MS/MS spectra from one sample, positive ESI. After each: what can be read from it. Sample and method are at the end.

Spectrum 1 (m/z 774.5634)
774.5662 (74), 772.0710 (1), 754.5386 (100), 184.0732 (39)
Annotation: Best ion formula, uncertain: C42H81NO9P+. Elutes at 5.6 min.

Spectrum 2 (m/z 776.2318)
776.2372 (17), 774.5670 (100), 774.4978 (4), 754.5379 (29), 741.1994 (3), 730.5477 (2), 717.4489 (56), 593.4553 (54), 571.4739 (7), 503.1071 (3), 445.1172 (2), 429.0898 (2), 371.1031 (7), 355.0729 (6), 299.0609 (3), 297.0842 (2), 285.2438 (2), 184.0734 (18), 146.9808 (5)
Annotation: Reads as siloxane background ion. This scan alone may not settle the call. Confidence 0.93. Elutes at 5.6 min.

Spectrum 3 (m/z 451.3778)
451.3772 (100, C28H51O4+ (precursor)), 449.3475 (41), 447.3852 (12), 447.3473 (14), 409.3303 (34, C25H45O4+ (C3H6 lost)), 391.3226 (17, C25H43O3+ (C3H8O lost)), 373.3135 (5, C25H41O2+ (C3H10O2 lost)), 321.2458 (10, C20H33O3+ (C8H18O lost)), 307.2254 (5, C19H31O3+ (C9H20O lost)), 293.2095 (8, C18H29O3+ (C10H22O lost)), 279.1980 (5, C17H27O3+ (C11H24O lost)), 265.1794 (8, C16H25O3+ (C12H26O lost)), 247.1707 (6, C16H23O2+), 237.1492 (6, C14H21O3+), 219.1370 (8, C14H19O2+), 191.1057 (7, C12H15O2+), 179.1090 (7), 177.0899 (12), 165.0908 (17, C10H13O2+), 151.0761 (9, C9H11O2+), 71.0868 (6, C5H11+), 59.0613 (7)
Annotation: Best ion formula, uncertain: C28H51O4+. Confidence 0.64. Elutes at 5.6 min.

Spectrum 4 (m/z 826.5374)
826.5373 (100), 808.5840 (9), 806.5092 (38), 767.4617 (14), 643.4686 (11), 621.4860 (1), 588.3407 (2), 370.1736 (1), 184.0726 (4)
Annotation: Ion formula C46H78NNaO8P+; adduct and structure open. Elutes at 5.7 min.

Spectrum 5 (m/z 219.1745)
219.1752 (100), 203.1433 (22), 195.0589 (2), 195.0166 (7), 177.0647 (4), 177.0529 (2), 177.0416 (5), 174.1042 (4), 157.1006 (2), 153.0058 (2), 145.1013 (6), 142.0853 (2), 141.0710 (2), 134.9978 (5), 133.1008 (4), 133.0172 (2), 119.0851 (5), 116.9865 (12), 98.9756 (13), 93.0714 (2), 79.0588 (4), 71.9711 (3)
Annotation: C15H23O+; most likely C15H22O as [M+H]+. No structure assigned. Elutes at 5.7 min.

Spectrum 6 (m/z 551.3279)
551.3290 (100, C34H48O4P+ (precursor)), 495.2670 (71, C30H40O4P+ (C4H8 lost)), 439.2030 (100, C26H32O4P+ (C8H16 lost)), 383.1435 (55, C22H24O4P+ (C12H24 lost)), 327.0790 (12, C18H16O4P+), 251.0518 (4), 219.1969 (1), 219.1745 (68, C15H23O+), 219.1074 (1), 203.1410 (22), 195.0550 (3), 188.1192 (3), 165.0894 (1), 161.1428 (5), 159.1139 (2), 157.1147 (2), 145.1136 (2), 145.1015 (3), 135.0851 (2), 57.0788 (1)
Annotation: Tentatively bis(2,4-ditert-butylphenyl) phenyl phosphate, CC(C)(C)c1ccc(OP(=O)(Oc2ccccc2)Oc2ccc(C(C)(C)C)cc2C(C)(C)C)c(C(C)(C)C)c1 (C34H47O4P, [M+H]+). Likely class: Organic phosphoric acids and derivatives. Confidence 0.52. Elutes at 5.7 min.
Ranked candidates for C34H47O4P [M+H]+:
bis(2,4-ditert-butylphenyl) phenyl phosphate, CC(C)(C)c1ccc(OP(=O)(Oc2ccccc2)Oc2ccc(C(C)(C)C)cc2C(C)(C)C)c(C(C)(C)C)c1 (52%)
none of these (48%)

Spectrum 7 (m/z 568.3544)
568.3571 (9, C34H51NO4P+ (precursor)), 551.3286 (100, C34H48O4P+ (NH3 lost)), 495.2666 (40, C30H40O4P+ (C4H11N lost)), 439.2039 (53, C26H32O4P+ (C8H19N lost)), 383.1414 (17, C22H24O4P+ (C12H27N lost)), 327.0780 (8, C18H16O4P+), 219.1732 (2)
Annotation: C34H51NO4P+; most likely C34H47O4P as [M+NH4]+. No structure assigned. Confidence 0.90. Elutes at 5.7 min.
Ranked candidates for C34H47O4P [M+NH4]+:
bis(2,4-ditert-butylphenyl) phenyl phosphate, CC(C)(C)c1ccc(OP(=O)(Oc2ccccc2)Oc2ccc(C(C)(C)C)cc2C(C)(C)C)c(C(C)(C)C)c1 (22%)
CC(C)(C)c1ccc(OP(=O)(Oc2ccc(C(C)(C)C)cc2)Oc2ccc(C(C)(C)C)cc2C(C)(C)C)cc1 (in silico) (12%)
none of these (66%)

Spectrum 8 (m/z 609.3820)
609.3806 (100, C36H54N2O4P+ (precursor)), 596.4825 (26), 596.3836 (62), 594.5712 (6), 594.4891 (33), 594.3983 (2), 551.3275 (57, C34H48O4P+ (C2H6N2 lost)), 495.2653 (39, C30H40O4P+ (C6H14N2 lost)), 439.2020 (52, C26H32O4P+ (C10H22N2 lost)), 429.3658 (2), 383.1392 (17, C22H24O4P+), 369.3474 (1), 327.0997 (2), 327.0756 (6), 282.0223 (2), 244.0625 (2), 59.0623 (24)
Annotation: Best ion formula, uncertain: C36H54N2O4P+. Another ion of the same compound would help confirm this. Confidence 0.87. Elutes at 5.7 min.

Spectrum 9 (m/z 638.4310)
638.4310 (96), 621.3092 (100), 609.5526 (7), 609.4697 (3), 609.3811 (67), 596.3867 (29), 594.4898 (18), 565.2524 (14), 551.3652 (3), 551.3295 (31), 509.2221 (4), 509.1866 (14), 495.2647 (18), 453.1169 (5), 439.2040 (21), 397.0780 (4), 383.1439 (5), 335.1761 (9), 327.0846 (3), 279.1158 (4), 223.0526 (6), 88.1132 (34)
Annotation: Neutral losses: C3H6 to 596.3867. Fragments with one fitting formula: 88.1132 C5H14N+. Elutes at 5.7 min.

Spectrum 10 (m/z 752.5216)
752.5220 (100, C40H76NNaO8P+ (precursor)), 735.5822 (2), 735.4587 (1), 693.4467 (10, C37H67NaO8P+ (C3H9N lost)), 689.5590 (27), 689.4407 (1), 671.5392 (1), 638.4299 (1), 621.3124 (2), 609.3751 (1), 573.5312 (1), 569.4524 (7), 555.5186 (1), 551.3239 (1), 547.4744 (2), 184.0733 (13), 146.9809 (1, C2H5NaO4P+)
Annotation: Best ion formula, uncertain: C40H76NNaO8P+. Likely class: Glycerophospholipids. This scan alone may not settle the call. Confidence 0.83. Elutes at 5.7 min.

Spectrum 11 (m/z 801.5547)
801.5544 (100, C48H73N4O6+ (precursor)), 784.5257 (13, C48H70N3O6+ (NH3 lost)), 780.5543 (23), 756.5580 (1), 728.4659 (2), 219.1749 (95, C15H23O+), 203.1436 (1), 184.0737 (14)
Annotation: Tentatively Irganox 3114, CC(C)(C)c1cc(Cn2c(=O)n(Cc3cc(C(C)(C)C)c(O)c(C(C)(C)C)c3)c(=O)n(Cc3cc(C(C)(C)C)c(O)c(C(C)(C)C)c3)c2=O)cc(C(C)(C)C)c1O (C48H69N3O6, [M+NH4]+). Likely class: Benzene and substituted derivatives. This scan alone may not settle the call. Confidence 0.62. Elutes at 5.8 min.
Ranked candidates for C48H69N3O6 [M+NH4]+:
Irganox 3114, CC(C)(C)c1cc(Cn2c(=O)n(Cc3cc(C(C)(C)C)c(O)c(C(C)(C)C)c3)c(=O)n(Cc3cc(C(C)(C)C)c(O)c(C(C)(C)C)c3)c2=O)cc(C(C)(C)C)c1O (62%)
none of these (38%)

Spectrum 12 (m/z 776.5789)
776.5796 (100, C42H83NO9P+ (precursor)), 740.5453 (18), 725.5526 (1), 635.5040 (2, C35H72O7P+ (C7H11NO2 lost)), 604.5381 (3), 599.5034 (17, C39H67O4+ (C3H16NO5P lost)), 502.3371 (1), 184.0726 (17, C5H15NO4P+)
Annotation: Best ion formula, uncertain: C42H83NO9P+. This scan alone may not settle the call. Confidence 0.69. Elutes at 6.1 min.

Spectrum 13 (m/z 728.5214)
728.5213 (100, C38H76NNaO8P+ (precursor)), 683.4844 (1), 669.5010 (11), 669.4485 (14, C35H67NaO8P+ (C3H9N lost)), 668.4989 (2, C36H72NNaO6P+ (C2H4O2 lost)), 545.5092 (7, C33H70O3P+ (C5H6NNaO5 lost)), 545.4526 (8), 544.5051 (1), 523.4726 (4), 184.0726 (3), 146.9812 (3, C2H5NaO4P+)
Annotation: Best ion formula, uncertain: C38H76NNaO8P+. The call may need more than this one scan. Confidence 0.61. Elutes at 6.1 min.

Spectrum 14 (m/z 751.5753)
751.5718 (100, C41H81N2NaO6P+ (precursor)), 749.1684 (1), 729.5895 (1), 728.5718 (6), 728.5199 (13), 692.4985 (24, C38H72NNaO6P+ (C3H9N lost)), 669.4952 (2), 669.4514 (2), 568.5062 (15), 546.5266 (1), 545.5105 (1), 545.4497 (1), 523.4698 (1), 184.0741 (1)
Annotation: C41H81N2NaO6P+; most likely C41H81N2O6P as [M+Na]+. No structure assigned. Likely class: Sphingolipids. Confidence 0.98. Elutes at 6.1 min.

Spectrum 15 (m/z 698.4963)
698.4999 (38, C42H68NO7+ (precursor)), 681.4731 (100, C42H65O7+ (NH3 lost)), 561.3801 (3), 547.4010 (4, C33H55O6+ (C9H13NO lost)), 413.3255 (3), 129.0541 (1), 119.0854 (27, C9H11+)
Annotation: Best ion formula, uncertain: C42H68NO7+. Confidence 0.58. Elutes at 6.2 min.
Ranked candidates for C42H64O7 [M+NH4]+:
CCCCCCCCCCCCCCCCCC(=O)OCC(O)C1OC(c2ccc(C)c(C)c2)OC2COC(c3ccc(C)c(C)c3)OC21 (14%)
none of these (86%)

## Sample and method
Sample origin: Mus musculus
Time: 10 months
Treatment: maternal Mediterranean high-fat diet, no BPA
Material: plasma
Study: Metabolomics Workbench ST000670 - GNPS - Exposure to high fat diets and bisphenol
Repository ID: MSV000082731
